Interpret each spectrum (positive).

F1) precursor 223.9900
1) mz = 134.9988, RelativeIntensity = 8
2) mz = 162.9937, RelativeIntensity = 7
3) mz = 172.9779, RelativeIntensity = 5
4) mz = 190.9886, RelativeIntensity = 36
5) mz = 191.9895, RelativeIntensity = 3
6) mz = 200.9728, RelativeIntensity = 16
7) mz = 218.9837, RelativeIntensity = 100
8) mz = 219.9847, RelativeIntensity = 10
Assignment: Reads as metal adduct ion. Retention 14 s.

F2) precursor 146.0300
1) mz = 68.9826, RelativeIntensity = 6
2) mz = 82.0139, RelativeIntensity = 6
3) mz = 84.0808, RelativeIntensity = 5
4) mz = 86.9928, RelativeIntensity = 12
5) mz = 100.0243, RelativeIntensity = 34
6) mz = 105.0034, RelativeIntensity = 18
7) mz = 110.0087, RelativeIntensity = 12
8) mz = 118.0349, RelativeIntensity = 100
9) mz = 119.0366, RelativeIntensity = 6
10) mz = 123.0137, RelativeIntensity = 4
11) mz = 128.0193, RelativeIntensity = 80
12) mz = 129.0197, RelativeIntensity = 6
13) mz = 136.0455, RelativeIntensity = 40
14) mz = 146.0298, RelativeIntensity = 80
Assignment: Likely magnesium adduct ion: MgC3H8NO4+. Retention 13 s.

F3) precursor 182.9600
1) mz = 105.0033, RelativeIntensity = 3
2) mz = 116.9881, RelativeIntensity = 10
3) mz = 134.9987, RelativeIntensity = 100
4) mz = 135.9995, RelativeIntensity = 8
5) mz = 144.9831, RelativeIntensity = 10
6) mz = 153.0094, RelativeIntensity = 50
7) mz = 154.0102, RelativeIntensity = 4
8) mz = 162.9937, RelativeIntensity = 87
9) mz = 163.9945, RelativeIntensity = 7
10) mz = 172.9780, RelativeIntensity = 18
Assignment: Likely calcium adduct ion: CaC6H2NO2Na+. Retention 14 s.

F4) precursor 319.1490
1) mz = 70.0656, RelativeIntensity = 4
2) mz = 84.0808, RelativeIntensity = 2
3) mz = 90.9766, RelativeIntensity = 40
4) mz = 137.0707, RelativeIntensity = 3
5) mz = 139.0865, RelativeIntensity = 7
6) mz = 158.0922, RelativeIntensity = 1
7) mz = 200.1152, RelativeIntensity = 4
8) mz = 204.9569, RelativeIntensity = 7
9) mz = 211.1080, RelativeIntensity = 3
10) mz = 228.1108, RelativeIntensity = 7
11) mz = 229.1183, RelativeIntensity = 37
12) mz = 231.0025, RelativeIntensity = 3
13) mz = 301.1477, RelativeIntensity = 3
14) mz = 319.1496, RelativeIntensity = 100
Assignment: Losses from the precursor: C6H12O6 to 139.0865. Fragments with one fitting formula: 139.0865 C7H11N2O+, 137.0707 C7H9N2O+, 84.0808 C5H10N+, 70.0656 C4H8N+. Retention 15 s.

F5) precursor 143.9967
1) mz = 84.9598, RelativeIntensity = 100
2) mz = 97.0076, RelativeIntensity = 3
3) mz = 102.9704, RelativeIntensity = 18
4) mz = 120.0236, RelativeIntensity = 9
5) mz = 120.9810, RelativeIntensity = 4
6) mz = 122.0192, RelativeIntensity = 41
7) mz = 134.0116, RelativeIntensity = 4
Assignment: Reads as inorganic or metal-containing ion. This scan alone may not settle the call. Retention 9 s.

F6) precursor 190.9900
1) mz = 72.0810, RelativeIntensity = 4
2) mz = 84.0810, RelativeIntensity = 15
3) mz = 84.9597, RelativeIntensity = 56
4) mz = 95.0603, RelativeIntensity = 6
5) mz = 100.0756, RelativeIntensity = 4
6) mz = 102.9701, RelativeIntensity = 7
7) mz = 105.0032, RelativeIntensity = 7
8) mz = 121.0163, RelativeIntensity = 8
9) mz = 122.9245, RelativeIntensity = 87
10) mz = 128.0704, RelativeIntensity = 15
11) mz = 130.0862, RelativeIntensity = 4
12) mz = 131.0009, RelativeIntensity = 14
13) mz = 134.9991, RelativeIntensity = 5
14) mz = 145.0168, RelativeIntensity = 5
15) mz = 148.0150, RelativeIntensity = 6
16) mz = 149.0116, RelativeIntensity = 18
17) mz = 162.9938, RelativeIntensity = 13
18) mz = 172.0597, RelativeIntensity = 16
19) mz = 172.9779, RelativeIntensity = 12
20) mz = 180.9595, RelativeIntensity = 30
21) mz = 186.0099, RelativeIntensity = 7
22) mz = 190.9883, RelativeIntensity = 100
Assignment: Not annotated. Retention 14 s.

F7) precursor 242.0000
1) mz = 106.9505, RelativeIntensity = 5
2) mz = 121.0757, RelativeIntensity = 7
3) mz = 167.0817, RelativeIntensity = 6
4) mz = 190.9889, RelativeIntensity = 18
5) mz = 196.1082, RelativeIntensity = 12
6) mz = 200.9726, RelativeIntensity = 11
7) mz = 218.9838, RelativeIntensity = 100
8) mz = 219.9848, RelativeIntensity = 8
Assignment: Reads as inorganic or metal-containing ion. This scan alone may not settle the call. Retention 15 s.

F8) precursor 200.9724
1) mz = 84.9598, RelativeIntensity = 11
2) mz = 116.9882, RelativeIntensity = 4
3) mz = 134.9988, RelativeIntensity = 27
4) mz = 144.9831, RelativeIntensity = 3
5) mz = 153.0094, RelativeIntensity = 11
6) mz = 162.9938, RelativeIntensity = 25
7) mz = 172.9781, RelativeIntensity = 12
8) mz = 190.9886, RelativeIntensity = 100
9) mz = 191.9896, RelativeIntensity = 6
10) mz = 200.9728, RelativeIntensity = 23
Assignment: Likely calcium adduct ion: CaC8H3NO3+. Retention 13 s.

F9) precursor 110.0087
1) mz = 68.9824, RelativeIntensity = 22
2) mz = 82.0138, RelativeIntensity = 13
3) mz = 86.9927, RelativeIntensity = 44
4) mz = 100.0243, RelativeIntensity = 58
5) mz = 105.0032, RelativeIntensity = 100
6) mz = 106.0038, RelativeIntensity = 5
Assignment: Likely magnesium adduct ion: MgC3H4NO2+. Retention 13 s.

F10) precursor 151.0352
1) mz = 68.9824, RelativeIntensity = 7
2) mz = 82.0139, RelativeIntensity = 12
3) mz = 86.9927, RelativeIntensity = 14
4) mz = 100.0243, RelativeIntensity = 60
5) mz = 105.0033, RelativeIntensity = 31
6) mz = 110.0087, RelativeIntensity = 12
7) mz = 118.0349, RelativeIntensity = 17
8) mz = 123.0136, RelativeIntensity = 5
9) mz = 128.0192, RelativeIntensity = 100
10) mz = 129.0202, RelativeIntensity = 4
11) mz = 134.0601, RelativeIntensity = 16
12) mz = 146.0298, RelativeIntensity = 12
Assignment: Likely magnesium adduct ion: MgC5H7N2O2+. Retention 14 s.

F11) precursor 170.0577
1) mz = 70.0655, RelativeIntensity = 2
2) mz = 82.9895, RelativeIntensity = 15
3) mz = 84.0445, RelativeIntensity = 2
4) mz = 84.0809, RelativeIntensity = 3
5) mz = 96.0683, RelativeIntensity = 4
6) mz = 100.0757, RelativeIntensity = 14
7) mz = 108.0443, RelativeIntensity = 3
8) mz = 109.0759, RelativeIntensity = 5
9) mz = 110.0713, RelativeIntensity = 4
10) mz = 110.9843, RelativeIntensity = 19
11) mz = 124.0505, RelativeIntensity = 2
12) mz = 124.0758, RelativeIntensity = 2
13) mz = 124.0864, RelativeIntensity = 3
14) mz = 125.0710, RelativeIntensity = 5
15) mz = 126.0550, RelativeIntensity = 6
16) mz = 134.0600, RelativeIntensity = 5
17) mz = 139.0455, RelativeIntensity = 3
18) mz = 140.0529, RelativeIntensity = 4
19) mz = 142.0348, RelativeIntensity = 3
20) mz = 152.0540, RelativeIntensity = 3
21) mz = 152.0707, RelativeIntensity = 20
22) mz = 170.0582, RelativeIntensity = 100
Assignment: Best ion formula, uncertain: C6H13KNO2+. This ion alone may not settle the call. Retention 17 s.

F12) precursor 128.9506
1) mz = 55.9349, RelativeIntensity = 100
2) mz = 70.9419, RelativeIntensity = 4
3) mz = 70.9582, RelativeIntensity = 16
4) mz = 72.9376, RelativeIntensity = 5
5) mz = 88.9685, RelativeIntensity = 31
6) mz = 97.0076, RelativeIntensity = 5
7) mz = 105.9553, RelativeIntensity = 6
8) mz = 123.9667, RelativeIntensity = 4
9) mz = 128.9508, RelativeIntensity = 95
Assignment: Reads as inorganic or metal-containing ion. Retention 3 s.

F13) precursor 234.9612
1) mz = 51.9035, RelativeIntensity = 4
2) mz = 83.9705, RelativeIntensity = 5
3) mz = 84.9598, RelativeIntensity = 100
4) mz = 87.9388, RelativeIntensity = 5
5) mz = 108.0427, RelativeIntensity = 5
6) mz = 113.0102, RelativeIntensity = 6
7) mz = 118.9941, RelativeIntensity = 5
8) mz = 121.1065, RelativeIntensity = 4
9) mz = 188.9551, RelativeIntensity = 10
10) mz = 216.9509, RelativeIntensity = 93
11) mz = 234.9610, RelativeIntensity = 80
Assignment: Reads as inorganic or metal-containing ion. Retention 13 s.

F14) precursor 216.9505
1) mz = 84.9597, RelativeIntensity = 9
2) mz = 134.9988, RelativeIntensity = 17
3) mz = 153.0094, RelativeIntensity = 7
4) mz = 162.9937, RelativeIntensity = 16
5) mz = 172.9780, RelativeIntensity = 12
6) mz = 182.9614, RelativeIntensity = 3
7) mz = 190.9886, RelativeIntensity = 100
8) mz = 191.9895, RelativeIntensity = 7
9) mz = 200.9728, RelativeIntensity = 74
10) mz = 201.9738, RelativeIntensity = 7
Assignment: Reads as inorganic or metal-containing ion. This scan alone may not settle the call. Retention 13 s.

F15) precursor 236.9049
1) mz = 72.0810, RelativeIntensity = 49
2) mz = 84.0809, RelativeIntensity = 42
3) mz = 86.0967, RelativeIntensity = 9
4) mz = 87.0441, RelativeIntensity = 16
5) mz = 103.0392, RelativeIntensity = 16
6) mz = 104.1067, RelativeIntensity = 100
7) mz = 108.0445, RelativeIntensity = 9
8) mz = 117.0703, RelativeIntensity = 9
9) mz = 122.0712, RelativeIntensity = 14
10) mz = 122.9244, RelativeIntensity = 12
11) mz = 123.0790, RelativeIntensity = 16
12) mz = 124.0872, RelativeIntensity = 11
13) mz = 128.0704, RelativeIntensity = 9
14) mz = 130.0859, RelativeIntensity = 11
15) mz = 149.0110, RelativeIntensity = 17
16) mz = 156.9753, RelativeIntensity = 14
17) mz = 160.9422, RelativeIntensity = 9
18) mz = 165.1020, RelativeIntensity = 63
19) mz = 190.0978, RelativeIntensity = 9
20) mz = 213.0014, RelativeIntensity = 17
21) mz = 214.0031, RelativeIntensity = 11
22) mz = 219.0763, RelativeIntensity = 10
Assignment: No confident match or formula. Retention 15 s.

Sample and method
Organism or sample type: Mus musculus
Mass spectrometer: Q Exactive
Time: day -1
Latitude and longitude as deposited: 40.10 N, 107.25 W
Treatment: vehicle (borate-buffered saline)
Strain: C57BL/6N
Material: feces
Social defeat: SD
Method: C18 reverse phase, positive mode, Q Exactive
Setting: normal light:dark cycle
Title: ONR Primary - Stool
Accession: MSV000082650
